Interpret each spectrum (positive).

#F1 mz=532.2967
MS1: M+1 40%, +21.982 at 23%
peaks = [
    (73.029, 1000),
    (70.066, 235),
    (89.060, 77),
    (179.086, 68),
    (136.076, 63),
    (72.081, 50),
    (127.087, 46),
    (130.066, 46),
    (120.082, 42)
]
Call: Fragments with one fitting formula: 136.076 C8H10NO+, 89.060 C4H9O2+, 73.029 C3H5O2+, 70.066 C4H8N+. Observed at 305 s. Energy setting: 55.

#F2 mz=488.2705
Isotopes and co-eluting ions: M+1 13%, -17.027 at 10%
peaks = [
    (73.029, 1000, "C3H5O2+"),
    (89.060, 104, "C4H9O2+"),
    (179.086, 74, "C14H11+"),
    (70.066, 69)
]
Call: [M+NH4]+ of C20H38O12; best candidate, uncertain: O=C(O)CCOCCOCCOCCOCCOCCOCCOCCOCCC(=O)O. Confidence 0.56. Observed at 306 s. Energy setting: 55.
Structure candidates for C20H38O12 [M+NH4]+, most likely first: 0.56 O=C(O)CCOCCOCCOCCOCCOCCOCCOCCOCCC(=O)O | 0.05 O=C(CCC(=O)OCCOCCOCCOCCO)OCCOCCOCCOCCO | 0.04 COC(=O)COCCOCCOCCOCCOCCOCCOCCOCC(=O)OC | 0.35 something else

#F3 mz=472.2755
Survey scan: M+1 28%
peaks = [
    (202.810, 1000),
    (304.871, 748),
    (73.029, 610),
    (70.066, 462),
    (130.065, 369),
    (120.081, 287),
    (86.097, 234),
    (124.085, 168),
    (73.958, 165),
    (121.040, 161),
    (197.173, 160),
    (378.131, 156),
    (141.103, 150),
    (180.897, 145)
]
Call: Fragments with one fitting formula: 141.103 C7H13N2O+, 130.065 C9H8N+, 120.081 C8H10N+, 86.097 C5H12N+, 73.029 C3H5O2+. Observed at 306 s. Energy setting: 55.

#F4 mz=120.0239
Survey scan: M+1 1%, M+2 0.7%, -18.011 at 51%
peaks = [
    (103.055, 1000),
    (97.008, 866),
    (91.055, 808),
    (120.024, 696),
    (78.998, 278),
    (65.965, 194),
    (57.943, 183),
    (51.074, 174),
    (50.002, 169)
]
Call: No annotation. Observed at 308 s. Energy setting: 55.

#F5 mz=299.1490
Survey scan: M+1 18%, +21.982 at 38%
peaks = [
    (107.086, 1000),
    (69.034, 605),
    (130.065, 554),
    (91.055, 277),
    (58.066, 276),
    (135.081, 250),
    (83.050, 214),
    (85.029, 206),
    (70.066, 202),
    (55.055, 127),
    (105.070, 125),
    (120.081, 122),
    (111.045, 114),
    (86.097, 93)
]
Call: Fragments with one fitting formula: 135.081 C9H11O+, 130.065 C9H8N+, 120.081 C8H10N+, 111.045 C6H7O2+, 107.086 C8H11+, 105.070 C8H9+, 91.055 C7H7+, 86.097 C5H12N+, 85.029 C4H5O2+, 83.050 C5H7O+. Observed at 308 s. Energy setting: 55.

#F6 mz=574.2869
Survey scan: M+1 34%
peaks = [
    (70.066, 1000),
    (99.045, 224, "C5H7O2+"),
    (120.081, 187),
    (74.061, 163),
    (159.065, 163, "C7H11O4+"),
    (186.092, 89, "C12H12NO+"),
    (215.139, 87),
    (84.081, 64),
    (81.070, 62, "C6H9+"),
    (115.039, 52, "C5H7O3+"),
    (102.092, 49),
    (84.045, 46)
]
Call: Tentative composition C27H44NO12+. This scan alone may not settle the call. Confidence 0.86. Observed at 308 s. Energy setting: 55.

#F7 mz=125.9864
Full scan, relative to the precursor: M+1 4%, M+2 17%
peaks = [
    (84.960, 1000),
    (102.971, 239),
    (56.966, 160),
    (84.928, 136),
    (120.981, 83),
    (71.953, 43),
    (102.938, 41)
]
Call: Likely calcium adduct ion: CaC3H4NO2+. Confidence 0.65. Observed at 309 s. Energy setting: 55.

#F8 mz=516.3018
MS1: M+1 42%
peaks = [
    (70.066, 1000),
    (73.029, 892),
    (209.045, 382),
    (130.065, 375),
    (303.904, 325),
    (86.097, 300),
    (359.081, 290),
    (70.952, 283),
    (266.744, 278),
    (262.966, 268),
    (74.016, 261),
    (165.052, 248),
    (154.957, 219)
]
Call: Fragments with one fitting formula: 130.065 C9H8N+, 86.097 C5H12N+, 73.029 C3H5O2+, 70.066 C4H8N+. Observed at 310 s. Energy setting: 55.

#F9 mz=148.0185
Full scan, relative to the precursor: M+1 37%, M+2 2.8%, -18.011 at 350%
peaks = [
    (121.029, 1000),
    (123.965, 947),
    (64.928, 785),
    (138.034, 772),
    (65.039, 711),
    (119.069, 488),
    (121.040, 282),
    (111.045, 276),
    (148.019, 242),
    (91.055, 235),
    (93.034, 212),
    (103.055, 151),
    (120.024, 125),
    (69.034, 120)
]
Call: Precursor loses CO to 120.024. Observed at 310 s. Energy setting: 55.

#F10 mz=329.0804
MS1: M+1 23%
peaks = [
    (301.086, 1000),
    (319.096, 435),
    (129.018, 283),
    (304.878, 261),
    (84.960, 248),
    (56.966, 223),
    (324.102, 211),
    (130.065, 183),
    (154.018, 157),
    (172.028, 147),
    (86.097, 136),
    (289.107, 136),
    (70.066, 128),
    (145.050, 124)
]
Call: Precursor loses CO to 301.086. Fragments with one fitting formula: 130.065 C9H8N+, 86.097 C5H12N+, 70.066 C4H8N+. Observed at 311 s. Energy setting: 55.

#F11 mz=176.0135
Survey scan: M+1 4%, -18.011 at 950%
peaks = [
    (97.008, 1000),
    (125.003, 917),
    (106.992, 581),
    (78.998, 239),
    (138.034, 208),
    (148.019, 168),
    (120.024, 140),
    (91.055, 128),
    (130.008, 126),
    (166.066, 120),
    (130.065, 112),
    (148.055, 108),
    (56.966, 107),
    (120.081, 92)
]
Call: Precursor loses CO to 148.019, CH2O2 to 130.008. Observed at 311 s. Energy setting: 55.

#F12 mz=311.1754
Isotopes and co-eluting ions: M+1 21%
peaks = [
    (179.086, 1000, "C14H11+ (loss of C5H12N2O2)"),
    (178.078, 324, "C14H10+•"),
    (72.082, 114, "C4H10N+"),
    (180.089, 73)
]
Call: [M+H]+ of C19H22N2O2; a weak lead is NCCCCNC(=O)OCC1c2ccccc2-c2ccccc21 or something close to it. Class: Fluorenes. Confidence 0.52. Observed at 311 s. Energy setting: 55.
Structure candidates for C19H22N2O2 [M+H]+, most likely first: 0.46 NCCCCNC(=O)OCC1c2ccccc2-c2ccccc21 | 0.54 something else

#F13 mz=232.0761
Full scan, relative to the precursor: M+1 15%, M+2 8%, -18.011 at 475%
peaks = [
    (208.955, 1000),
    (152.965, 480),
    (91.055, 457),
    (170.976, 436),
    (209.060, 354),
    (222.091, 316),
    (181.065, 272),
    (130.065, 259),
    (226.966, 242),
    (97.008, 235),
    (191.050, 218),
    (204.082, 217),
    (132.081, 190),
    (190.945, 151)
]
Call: Precursor loses CO to 204.082. Fragments with one fitting formula: 91.055 C7H7+. Observed at 311 s. Energy setting: 55.

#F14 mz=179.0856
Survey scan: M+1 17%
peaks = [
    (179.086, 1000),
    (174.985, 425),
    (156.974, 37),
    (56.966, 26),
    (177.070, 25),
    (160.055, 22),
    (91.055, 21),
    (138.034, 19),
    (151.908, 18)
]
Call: Composition C14H11+; not identified further. May be an in-source fragment. Observed at 312 s. Energy setting: 55.

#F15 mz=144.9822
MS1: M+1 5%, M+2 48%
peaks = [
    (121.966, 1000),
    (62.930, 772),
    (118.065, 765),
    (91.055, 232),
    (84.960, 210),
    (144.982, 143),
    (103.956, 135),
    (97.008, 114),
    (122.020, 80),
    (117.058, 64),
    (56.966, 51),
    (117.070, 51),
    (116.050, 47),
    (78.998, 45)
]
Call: Likely inorganic or metal-containing ion. Confidence 0.80. Observed at 312 s. Energy setting: 55.

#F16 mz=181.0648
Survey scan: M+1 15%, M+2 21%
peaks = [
    (181.065, 1000, "C13H9O+ (precursor)"),
    (153.070, 984, "C12H9+ (loss of CO)"),
    (152.062, 486, "C12H8+•"),
    (174.985, 342),
    (179.081, 144),
    (169.065, 44),
    (154.073, 42)
]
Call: Ion C13H9O+, likely [M+H]+ of C13H8O; structure open. Confidence 0.83. Observed at 312 s. Energy setting: 55.
Structure candidates for C13H8O [M+H]+, most likely first: 0.43 Fluorenone, O=C1c2ccccc2-c2ccccc21 | 0.06 Phenalen-1-one, O=C1C=Cc2cccc3cccc1c23 | 0.51 something else

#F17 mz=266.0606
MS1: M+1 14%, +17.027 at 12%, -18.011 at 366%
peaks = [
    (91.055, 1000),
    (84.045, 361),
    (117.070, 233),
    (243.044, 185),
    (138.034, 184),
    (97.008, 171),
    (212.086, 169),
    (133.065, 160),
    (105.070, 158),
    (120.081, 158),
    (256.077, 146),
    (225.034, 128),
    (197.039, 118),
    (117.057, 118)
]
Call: Fragments with one fitting formula: 120.081 C8H10N+, 117.070 C9H9+, 105.070 C8H9+, 91.055 C7H7+, 84.045 C4H6NO+. Observed at 312 s. Energy setting: 55.

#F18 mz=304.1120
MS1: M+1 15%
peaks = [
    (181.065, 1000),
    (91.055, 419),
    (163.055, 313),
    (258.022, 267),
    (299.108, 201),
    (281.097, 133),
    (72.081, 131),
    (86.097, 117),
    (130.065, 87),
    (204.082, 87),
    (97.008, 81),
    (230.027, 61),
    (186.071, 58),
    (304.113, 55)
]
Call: Formula candidates: C15H18N3O2S+ (71% of fragment height). Fragments with one fitting formula: 130.065 C9H8N+, 91.055 C7H7+, 86.097 C5H12N+, 72.081 C4H10N+. Observed at 312 s. Energy setting: 55.

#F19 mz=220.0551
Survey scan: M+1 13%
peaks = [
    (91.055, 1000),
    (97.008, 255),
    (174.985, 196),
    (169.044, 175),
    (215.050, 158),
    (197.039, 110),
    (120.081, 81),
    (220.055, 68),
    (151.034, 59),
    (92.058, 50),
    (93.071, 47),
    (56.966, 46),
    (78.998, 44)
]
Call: Fragments with one fitting formula: 120.081 C8H10N+, 91.055 C7H7+. Observed at 313 s. Energy setting: 55.

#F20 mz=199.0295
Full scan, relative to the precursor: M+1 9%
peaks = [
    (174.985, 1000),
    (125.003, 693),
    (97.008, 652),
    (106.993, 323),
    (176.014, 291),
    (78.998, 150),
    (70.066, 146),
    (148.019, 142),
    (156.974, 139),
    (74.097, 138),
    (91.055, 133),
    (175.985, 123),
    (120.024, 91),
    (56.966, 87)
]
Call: No confident match or formula. Observed at 313 s. Energy setting: 55.

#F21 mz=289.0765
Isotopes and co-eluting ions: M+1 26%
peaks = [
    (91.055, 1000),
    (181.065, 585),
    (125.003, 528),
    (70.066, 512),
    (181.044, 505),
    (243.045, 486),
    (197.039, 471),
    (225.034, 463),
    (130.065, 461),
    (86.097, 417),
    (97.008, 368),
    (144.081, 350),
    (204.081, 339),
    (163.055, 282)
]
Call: Fragments with one fitting formula: 144.081 C10H10N+, 130.065 C9H8N+, 91.055 C7H7+, 86.097 C5H12N+. Observed at 314 s. Energy setting: 55.

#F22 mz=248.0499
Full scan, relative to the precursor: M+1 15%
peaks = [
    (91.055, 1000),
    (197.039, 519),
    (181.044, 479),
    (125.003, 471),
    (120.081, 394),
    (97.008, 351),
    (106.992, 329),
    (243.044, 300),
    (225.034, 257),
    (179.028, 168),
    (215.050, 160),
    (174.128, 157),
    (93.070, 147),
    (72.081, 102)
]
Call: Fragments with one fitting formula: 93.070 C7H9+, 91.055 C7H7+. Observed at 314 s. Energy setting: 55.

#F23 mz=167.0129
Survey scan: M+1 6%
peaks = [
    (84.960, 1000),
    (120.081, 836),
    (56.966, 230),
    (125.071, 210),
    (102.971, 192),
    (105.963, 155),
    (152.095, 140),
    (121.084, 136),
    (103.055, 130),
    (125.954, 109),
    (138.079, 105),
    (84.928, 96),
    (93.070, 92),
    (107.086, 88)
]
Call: Unknown. Observed at 314 s. Energy setting: 55.

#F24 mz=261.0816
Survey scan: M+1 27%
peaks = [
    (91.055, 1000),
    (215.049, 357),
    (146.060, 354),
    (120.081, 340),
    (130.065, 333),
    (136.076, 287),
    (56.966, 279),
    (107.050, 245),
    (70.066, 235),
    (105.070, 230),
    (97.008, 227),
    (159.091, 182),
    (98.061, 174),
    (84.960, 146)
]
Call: Fragments with one fitting formula: 146.060 C9H8NO+, 130.065 C9H8N+, 120.081 C8H10N+, 107.050 C7H7O+, 91.055 C7H7+. Observed at 315 s. Energy setting: 55.

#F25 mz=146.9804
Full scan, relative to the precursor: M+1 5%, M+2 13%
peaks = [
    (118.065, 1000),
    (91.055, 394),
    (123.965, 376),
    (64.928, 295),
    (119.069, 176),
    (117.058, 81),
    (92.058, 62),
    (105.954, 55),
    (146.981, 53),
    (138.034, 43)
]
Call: Unknown. Observed at 315 s. Energy setting: 55.

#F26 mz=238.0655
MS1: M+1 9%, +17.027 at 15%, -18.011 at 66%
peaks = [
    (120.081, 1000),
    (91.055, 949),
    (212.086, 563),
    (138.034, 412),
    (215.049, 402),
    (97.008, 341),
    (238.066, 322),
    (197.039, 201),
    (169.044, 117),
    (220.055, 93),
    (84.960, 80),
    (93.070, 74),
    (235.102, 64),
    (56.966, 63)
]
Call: Fragments with one fitting formula: 120.081 C8H10N+, 93.070 C7H9+, 91.055 C7H7+. Observed at 315 s. Energy setting: 55.

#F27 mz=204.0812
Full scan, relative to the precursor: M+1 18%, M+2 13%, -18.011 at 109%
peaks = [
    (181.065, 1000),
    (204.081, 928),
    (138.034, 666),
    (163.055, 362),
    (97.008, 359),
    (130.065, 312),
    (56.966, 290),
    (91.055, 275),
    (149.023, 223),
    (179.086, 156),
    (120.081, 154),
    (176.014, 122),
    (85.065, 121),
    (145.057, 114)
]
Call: Fragments with one fitting formula: 85.065 C5H9O+. Observed at 316 s. Energy setting: 55.

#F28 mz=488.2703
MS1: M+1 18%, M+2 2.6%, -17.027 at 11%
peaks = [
    (73.029, 1000, "C3H5O2+"),
    (89.060, 91, "C4H9O2+"),
    (179.086, 60, "C14H11+")
]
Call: [M+NH4]+ of C20H38O12; best candidate, uncertain: O=C(O)CCOCCOCCOCCOCCOCCOCCOCCOCCC(=O)O. Confidence 0.56. Observed at 316 s. Energy setting: 55.
Structure candidates for C20H38O12 [M+NH4]+, most likely first: 0.56 O=C(O)CCOCCOCCOCCOCCOCCOCCOCCOCCC(=O)O | 0.05 O=C(CCC(=O)OCCOCCOCCOCCO)OCCOCCOCCOCCO | 0.04 COC(=O)COCCOCCOCCOCCOCCOCCOCCOCC(=O)OC | 0.35 something else

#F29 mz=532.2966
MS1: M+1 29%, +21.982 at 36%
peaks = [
    (73.029, 1000, "C3H5O2+"),
    (89.060, 86, "C4H9O2+"),
    (70.066, 54)
]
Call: Tentative composition C22H46NO13+. The call may need more than this one scan. Confidence 0.50. Observed at 316 s. Energy setting: 55.

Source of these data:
Species: Bacteroides thetaiotaomicron
Instrument: Thermo Q-Exactive HF
Run details: method: Fmoc-derivatization-LC-HRMS; treatment: 13C-labelled inulin tracer; time: 24 h; strain: ATCC 29148; material: microbial cells
Study: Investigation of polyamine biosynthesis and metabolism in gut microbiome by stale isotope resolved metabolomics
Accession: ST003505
